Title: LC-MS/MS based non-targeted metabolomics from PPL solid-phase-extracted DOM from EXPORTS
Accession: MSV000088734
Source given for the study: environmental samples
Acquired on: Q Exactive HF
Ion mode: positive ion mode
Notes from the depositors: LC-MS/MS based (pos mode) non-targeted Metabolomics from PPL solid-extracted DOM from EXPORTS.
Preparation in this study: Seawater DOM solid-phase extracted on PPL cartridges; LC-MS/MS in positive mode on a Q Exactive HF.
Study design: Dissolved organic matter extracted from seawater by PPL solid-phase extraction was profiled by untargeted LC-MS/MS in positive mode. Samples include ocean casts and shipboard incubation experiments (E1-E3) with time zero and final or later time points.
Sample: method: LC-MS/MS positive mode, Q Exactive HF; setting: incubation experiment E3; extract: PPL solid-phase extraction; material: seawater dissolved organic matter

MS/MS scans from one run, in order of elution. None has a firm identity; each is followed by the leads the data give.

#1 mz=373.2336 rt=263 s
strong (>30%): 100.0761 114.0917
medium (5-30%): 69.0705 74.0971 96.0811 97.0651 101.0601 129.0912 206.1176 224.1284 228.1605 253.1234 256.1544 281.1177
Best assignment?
Ion formula probably C18H33N2O6+. (p = 0.56).
Peak assignments: 69.0705: C5H9+; 74.0971: C4H12N+; 96.0811: C6H10N+; 97.0651: C6H9O+; 100.0761: C5H10NO+; 101.0601: C5H9O2+; 114.0917: C6H12NO+; 129.0912: C7H13O2+; 224.1284: C12H18NO3+; 228.1605: C12H22NO3+; 256.1544: C13H22NO4+

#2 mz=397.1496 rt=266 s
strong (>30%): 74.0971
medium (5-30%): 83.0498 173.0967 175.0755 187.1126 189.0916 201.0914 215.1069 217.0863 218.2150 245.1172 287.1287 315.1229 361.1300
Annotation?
Ion formula probably C19H25O9+. (p = 0.81).
Structure candidates for C19H24O9 [M+H]+, most likely first: CC1=CC2OC3C(OC(=O)CCC(=O)O)CC(C)(C34CO4)C2(CO)C(O)C1=O (18%); Hirsutolide, CC(=O)OCC1=C2C(=CC3(C)CCC(O)(O3)C(C)(O)CC2OC(C)=O)OC1=O (12%); CC(=O)OC1C(=O)C(C)=CC2OC3C(O)C(OC(C)=O)C(C)(C34CO4)C21CO (4%); other (66%)
Peak assignments: 83.0498: C5H7O+; 173.0967: C12H13O+; 175.0755: C11H11O2+; 187.1126: C13H15O+; 189.0916: C12H13O2+; 201.0914: C13H13O2+; 215.1069: C14H15O2+; 217.0863: C13H13O3+; 245.1172: C15H17O3+; 287.1287: C17H19O4+; 315.1229: C18H19O5+ (loss of CH6O4); 361.1300: C19H21O7+ (loss of 2 H2O)

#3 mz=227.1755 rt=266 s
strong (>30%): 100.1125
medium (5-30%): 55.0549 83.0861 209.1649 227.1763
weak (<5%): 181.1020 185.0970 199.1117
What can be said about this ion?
Tentatively 1,8-diazacyclotetradecane-2,7-dione, O=C1CCCCC(=O)NCCCCCCN1 (C12H22N2O2, [M+H]+). (p = 0.62).
Structure candidates for C12H22N2O2 [M+H]+, most likely first: 1,8-diazacyclotetradecane-2,7-dione, O=C1CCCCC(=O)NCCCCCCN1 (62%); other (38%)
Peak assignments: 55.0549: C4H7+; 83.0861: C6H11+; 100.1125: C6H14N+; 209.1649: C12H21N2O+ (loss of H2O); 227.1763: C12H23N2O2+ (precursor)

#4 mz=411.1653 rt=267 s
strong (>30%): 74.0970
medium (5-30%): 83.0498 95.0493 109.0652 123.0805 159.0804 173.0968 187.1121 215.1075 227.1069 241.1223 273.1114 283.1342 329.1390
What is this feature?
C20H27O9+; most likely C20H26O9 as [M+H]+. No structure assigned. (p = 0.94).
Peak assignments: 83.0498: C5H7O+; 95.0493: C6H7O+; 109.0652: C7H9O+; 123.0805: C8H11O+; 159.0804: C11H11O+; 173.0968: C12H13O+; 187.1121: C13H15O+; 215.1075: C14H15O2+; 227.1069: C15H15O2+; 241.1223: C16H17O2+; 283.1342: C18H19O3+; 329.1390: C19H21O5+ (loss of CH6O4)

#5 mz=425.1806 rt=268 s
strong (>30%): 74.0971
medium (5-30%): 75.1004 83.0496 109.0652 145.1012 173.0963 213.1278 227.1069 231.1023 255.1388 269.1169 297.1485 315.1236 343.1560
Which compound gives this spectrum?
Ion formula probably C21H29O9+. (p = 0.54).
Peak assignments: 83.0496: C5H7O+; 109.0652: C7H9O+; 145.1012: C11H13+; 173.0963: C12H13O+; 213.1278: C15H17O+; 227.1069: C15H15O2+; 231.1023: C14H15O3+; 255.1388: C17H19O2+; 315.1236: C18H19O5+; 343.1560: C20H23O5+ (loss of CH6O4)

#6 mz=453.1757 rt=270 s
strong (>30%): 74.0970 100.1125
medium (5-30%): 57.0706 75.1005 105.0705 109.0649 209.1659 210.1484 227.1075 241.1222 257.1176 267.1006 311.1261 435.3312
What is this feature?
Ion formula probably C22H29O10+. A better scan would help confirm this. Some main peaks are unassigned, so the spectrum may be mixed.

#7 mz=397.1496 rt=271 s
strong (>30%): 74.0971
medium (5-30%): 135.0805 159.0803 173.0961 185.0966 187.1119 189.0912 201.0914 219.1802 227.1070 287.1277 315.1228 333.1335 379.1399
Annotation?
C19H25O9+; most likely C19H24O9 as [M+H]+. No structure assigned. (p = 0.89).
Peak assignments: 135.0805: C9H11O+; 159.0803: C11H11O+; 173.0961: C12H13O+; 185.0966: C13H13O+; 187.1119: C13H15O+; 189.0912: C12H13O2+; 201.0914: C13H13O2+; 227.1070: C15H15O2+; 333.1335: C18H21O6+ (loss of CH2O2 + H2O); 379.1399: C19H23O8+ (loss of H2O)

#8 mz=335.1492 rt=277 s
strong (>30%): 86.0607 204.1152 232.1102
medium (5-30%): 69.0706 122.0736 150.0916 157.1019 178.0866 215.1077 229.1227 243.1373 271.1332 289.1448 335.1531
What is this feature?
C18H23O6+; most likely C18H22O6 as [M+H]+. No structure assigned. (p = 0.93).
Peak assignments: 69.0706: C5H9+; 122.0736: C8H10O+•; 157.1019: C12H13+; 204.1152: C13H16O2+•; 215.1077: C14H15O2+; 229.1227: C15H17O2+; 232.1102: C14H16O3+•; 271.1332: C17H19O3+ (loss of CH2O2 + H2O); 289.1448: C17H21O4+ (loss of CH2O2); 335.1531: C18H23O6+ (precursor)
